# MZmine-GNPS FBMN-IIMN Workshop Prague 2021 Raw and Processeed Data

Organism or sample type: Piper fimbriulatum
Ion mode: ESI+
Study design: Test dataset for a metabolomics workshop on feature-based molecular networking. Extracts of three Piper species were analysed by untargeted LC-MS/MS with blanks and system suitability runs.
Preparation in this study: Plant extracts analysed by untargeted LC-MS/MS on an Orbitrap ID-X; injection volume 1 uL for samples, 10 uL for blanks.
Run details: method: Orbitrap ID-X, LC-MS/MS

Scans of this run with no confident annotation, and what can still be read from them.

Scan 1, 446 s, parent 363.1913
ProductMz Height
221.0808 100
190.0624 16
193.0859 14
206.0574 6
Tentatively COc1cc(C=CC(=O)NCCCN2CCCC2=O)cc(OC)c1OC (C19H26N2O5, [M+H]+). Class: Cinnamic acids and derivatives. Estimated probability 0.68.
Structure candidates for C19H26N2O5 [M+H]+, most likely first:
COc1cc(C=CC(=O)NCCCN2CCCC2=O)cc(OC)c1OC 68%
COc1cc(C=CC(=O)N2CCC(N(C)C)CC2=O)cc(OC)c1OC 3%
none of these 29%
Assigned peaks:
221.0808 C12H13O4+ loss of C7H14N2O
193.0859 C11H13O3+ loss of C8H14N2O2
190.0624 C11H10O3+•

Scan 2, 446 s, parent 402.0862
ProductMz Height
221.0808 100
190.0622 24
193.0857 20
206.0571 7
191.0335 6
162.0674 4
Probably not a sample metabolite as such: calcium adduct ion, CaC18H20NO7+. Estimated probability 0.55.

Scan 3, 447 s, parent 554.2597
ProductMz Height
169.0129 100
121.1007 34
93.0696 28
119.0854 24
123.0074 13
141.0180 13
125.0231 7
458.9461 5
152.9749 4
Candidate ion formulas, none certain: C27H40NO11+ (89% of fragment height). The first would be C27H36O11 as [M+NH4]+. Assuming C27H40NO11+: main product ions: 169.0129 C7H5O5+, 141.0180 C6H5O4+, 125.0231 C6H5O3+, 121.1007 C9H13+, 119.0854 C9H11+, 93.0696 C7H9+.

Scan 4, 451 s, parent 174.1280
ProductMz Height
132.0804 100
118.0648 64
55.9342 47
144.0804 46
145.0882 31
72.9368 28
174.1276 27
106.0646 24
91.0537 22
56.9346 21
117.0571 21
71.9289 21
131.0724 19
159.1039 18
C12H16N+; most likely C12H15N as [M+H]+. No structure assigned. Estimated probability 0.80.
Structure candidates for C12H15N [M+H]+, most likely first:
2,2,4-Trimethyl-1,2-dihydroquinoline, CC1=CC(C)(C)Nc2ccccc21 46%
2,2,3-trimethyl-1H-quinoline, CC1=Cc2ccccc2NC1(C)C 6%
none of these 48%
Assigned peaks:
174.1276 precursor
159.1039 C11H13N+•
145.0882 C10H11N+•
144.0804 C10H10N+ loss of C2H6
132.0804 C9H10N+ loss of C3H6
131.0724 C9H9N+•
118.0648 C8H8N+ loss of C4H8
117.0571 C8H7N+•
106.0646 C7H8N+ loss of C5H8
91.0537 C7H7+ loss of C5H9N

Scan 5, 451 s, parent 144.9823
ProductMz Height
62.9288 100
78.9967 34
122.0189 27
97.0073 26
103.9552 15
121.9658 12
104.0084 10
Reads as inorganic or metal-containing ion. Estimated probability 0.80.

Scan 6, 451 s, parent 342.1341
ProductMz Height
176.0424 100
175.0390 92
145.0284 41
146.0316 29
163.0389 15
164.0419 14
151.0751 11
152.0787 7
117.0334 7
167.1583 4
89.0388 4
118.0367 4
The ion is C19H20NO5+. Estimated probability 0.99.
Assigned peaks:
175.0390 C10H7O3+ loss of C9H13NO2
163.0389 C9H7O3+ loss of C10H13NO2
151.0751 C9H11O2+ loss of C10H9NO3
145.0284 C9H5O2+ loss of C10H15NO3
117.0334 C8H5O+
89.0388 C7H5+

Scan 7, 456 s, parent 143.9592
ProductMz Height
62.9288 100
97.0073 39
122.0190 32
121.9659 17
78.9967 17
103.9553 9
Reads as inorganic or metal-containing ion. Estimated probability 0.80.

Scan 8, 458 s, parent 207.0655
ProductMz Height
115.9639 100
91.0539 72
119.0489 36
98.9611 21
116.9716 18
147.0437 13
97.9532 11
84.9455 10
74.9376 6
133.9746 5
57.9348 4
The ion is C11H11O4+. Much of the strong signal is not assigned to this ion.

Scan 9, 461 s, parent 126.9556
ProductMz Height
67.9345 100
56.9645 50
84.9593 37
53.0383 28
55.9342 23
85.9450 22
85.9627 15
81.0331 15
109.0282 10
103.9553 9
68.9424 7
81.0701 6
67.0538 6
Reads as inorganic or metal-containing ion. Estimated probability 0.80.

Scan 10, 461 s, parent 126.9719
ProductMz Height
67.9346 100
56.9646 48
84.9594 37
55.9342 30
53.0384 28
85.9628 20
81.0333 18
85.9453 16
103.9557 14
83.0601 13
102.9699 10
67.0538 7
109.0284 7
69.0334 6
Reads as inorganic or metal-containing ion. Estimated probability 0.80.

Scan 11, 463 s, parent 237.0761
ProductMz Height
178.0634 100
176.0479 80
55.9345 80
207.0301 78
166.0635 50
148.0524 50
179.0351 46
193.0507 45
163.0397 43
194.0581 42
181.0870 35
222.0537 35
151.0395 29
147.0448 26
The ion is C12H13O5+. This scan alone may not settle the call.

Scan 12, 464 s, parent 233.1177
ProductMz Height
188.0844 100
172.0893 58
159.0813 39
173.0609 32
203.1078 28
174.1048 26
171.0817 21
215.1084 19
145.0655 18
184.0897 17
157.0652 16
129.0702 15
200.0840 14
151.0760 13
Ion formula probably C14H17O3+. The call may need more than this one scan.

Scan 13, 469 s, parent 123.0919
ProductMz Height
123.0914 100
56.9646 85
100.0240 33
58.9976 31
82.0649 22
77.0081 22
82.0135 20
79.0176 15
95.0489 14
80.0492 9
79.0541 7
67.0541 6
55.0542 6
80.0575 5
Fragments with one fitting formula: 82.0649 C5H8N+, 80.0492 C5H6N+, 79.0541 C6H7+, 67.0541 C5H7+, 55.0542 C4H7+.

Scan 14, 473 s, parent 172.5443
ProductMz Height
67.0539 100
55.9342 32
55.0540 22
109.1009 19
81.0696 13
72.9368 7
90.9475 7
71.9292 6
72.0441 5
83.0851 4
Unassigned.

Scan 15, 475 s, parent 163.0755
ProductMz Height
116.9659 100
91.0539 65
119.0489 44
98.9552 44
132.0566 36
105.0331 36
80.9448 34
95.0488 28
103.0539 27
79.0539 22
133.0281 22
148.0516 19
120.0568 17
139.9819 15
The ion is C10H11O2+. Possibly formed in the source. Estimated probability 1.00.
Assigned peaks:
148.0516 C9H8O2+•
133.0281 C8H5O2+ loss of C2H6
132.0566 C9H8O+•
120.0568 C8H8O+•
119.0489 C8H7O+ loss of C2H4O
105.0331 C7H5O+ loss of C3H6O
103.0539 C8H7+ loss of C2H4O2
95.0488 C6H7O+ loss of C4H4O
91.0539 C7H7+ loss of C3H4O2
79.0539 C6H7+ loss of C4H4O2
